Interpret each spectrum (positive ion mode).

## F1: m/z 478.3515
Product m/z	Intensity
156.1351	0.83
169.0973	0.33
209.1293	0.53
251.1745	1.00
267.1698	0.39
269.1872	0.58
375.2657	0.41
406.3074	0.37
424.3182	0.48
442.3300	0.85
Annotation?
Ion formula probably C28H48NO5+. Much of the strong signal is not assigned to this ion. Elutes at 268 s.

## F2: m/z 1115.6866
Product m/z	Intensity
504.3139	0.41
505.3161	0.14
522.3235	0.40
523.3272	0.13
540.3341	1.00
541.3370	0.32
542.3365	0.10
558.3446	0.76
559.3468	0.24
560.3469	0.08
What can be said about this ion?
Ion formula probably C58H103N2O14S2+. Much of the strong signal is not assigned to this ion. Elutes at 275 s.

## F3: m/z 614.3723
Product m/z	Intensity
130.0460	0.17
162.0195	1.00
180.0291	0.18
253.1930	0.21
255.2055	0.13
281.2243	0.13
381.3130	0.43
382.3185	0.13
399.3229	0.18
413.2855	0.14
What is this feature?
Likely formula C32H53NO10 ([M+H]+, ion C32H54NO10+). Likely class: Steroids and steroid derivatives. What was isolated is the M+2 isotope of that ion. Elutes at 277 s.

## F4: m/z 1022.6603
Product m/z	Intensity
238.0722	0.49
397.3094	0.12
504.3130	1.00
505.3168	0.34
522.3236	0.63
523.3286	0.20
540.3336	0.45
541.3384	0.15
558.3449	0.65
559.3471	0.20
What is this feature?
Ion formula probably C56H93N3NaO12+. Another ion of the same compound would help confirm this. Much of the strong signal is not assigned to this ion. Elutes at 282 s.

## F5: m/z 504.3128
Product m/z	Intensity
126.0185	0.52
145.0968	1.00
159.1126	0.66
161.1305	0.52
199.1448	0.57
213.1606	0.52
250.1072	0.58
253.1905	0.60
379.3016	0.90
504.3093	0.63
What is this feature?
Small ions: 126.0185 C5H4NO3+. Elutes at 289 s.

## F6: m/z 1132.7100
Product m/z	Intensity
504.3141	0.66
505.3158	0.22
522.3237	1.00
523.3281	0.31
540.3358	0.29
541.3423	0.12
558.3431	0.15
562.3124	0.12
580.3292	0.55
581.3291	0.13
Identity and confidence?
The ion is C58H106N3O14S2+. Another ion of the same compound would help confirm this. Much of the strong signal is not assigned to this ion. Elutes at 292 s.

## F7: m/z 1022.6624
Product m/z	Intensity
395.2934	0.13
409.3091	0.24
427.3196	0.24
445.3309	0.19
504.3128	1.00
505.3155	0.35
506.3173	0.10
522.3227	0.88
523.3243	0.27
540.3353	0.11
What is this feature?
Ion formula probably C56H93N3NaO12+. Another ion of the same compound would help confirm this. Elutes at 294 s.

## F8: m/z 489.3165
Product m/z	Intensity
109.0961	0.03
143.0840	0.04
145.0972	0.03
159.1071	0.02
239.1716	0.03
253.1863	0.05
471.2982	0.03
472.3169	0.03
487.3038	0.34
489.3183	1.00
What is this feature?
The ion is C27H46NaO6+. A better scan would help confirm this. Elutes at 305 s.

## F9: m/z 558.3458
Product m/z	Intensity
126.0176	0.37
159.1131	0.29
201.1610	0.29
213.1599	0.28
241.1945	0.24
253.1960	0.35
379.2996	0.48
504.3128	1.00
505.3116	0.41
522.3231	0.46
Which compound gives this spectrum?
Tentatively CC(CCCC(C)C1CCC2C3C(O)CC4CC(O)CCC4(C)C3CC(O)C12C)C(=O)NCCS(=O)(=O)O or a related isomer (C29H51NO7S, [M+H]+). Likely class: Steroids and steroid derivatives. A better scan would help confirm this. Elutes at 306 s.
Ranked candidates for C29H51NO7S [M+H]+: CC(CCC(O)C(C)C1CCC2C3CCC4CC(O)CCC4(C)C3CC(O)C12C)C(=O)NCCS(=O)(=O)O (in silico) (0.06); CC(CCC(O)C(C)C1CCC2C3C(O)CC4CC(O)CCC4(C)C3CCC12C)C(=O)NCCS(=O)(=O)O (in silico) (0.04); CC(CCCC(C)C1CCC2C3C(O)CC4CC(O)CCC4(C)C3CC(O)C12C)C(=O)NCCS(=O)(=O)O (0.03); other (0.87)
Assigned peaks: 126.0176 C5H4NO3+; 241.1945 C18H25+; 504.3128 C29H46NO4S+; 522.3231 C29H48NO5S+

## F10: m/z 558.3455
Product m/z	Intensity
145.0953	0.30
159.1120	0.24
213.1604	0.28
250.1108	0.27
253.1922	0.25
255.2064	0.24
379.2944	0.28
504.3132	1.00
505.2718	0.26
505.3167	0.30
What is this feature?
Ion formula probably C29H52NO7S+. Likely class: Steroids and steroid derivatives. Elutes at 311 s.
Ranked candidates for C29H51NO7S [M+H]+: CC(CCCC(C)C1CCC2C3C(O)CC4CC(O)CCC4(C)C3CC(O)C12C)C(=O)NCCS(=O)(=O)O (0.22); CC(CCCC(C)C1CCC2C3C(O)CC4CC(O)CC(O)C4(C)C3CCC12C)C(=O)NCCS(=O)(=O)O (0.07); other (0.71)
Assigned peaks: 250.1108 C10H20NO4S+; 504.3132 C29H46NO4S+

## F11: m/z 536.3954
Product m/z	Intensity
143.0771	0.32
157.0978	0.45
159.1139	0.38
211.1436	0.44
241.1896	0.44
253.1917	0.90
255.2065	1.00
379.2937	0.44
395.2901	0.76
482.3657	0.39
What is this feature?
Ion formula probably C31H54NO6+. A better scan would help confirm this. Much of the strong signal is not assigned to this ion. Elutes at 314 s.

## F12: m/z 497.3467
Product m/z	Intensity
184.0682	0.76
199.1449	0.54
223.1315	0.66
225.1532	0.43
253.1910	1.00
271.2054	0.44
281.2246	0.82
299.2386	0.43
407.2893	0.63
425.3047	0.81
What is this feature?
Ion formula probably C28H49O7+. A better scan would help confirm this. Much of the strong signal is not assigned to this ion. Elutes at 315 s.

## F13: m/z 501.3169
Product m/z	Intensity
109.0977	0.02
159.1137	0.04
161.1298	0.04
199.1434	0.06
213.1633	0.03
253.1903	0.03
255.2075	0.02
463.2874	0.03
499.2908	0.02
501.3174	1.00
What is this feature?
No confident match or formula. Elutes at 320 s.

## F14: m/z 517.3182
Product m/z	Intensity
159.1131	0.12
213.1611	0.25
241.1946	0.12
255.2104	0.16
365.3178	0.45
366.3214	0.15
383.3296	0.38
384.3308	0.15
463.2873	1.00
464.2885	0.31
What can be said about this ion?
The ion is C27H49O7S+. A better scan would help confirm this. Much of the strong signal is not assigned to this ion. Elutes at 323 s.

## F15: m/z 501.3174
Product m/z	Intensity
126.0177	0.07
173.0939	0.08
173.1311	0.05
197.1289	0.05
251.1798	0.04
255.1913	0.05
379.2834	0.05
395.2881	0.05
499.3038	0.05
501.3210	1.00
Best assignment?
Ion formula probably C30H45O6+. This spectrum alone may not be enough to confirm it. Elutes at 331 s.

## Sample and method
Source given for the study: animalia
Instrument: maXis
Preparation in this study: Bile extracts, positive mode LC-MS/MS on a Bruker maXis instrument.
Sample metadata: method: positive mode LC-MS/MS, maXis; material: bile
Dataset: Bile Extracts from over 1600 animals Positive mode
Tags: Bile Acids, Animals, Bile Salts
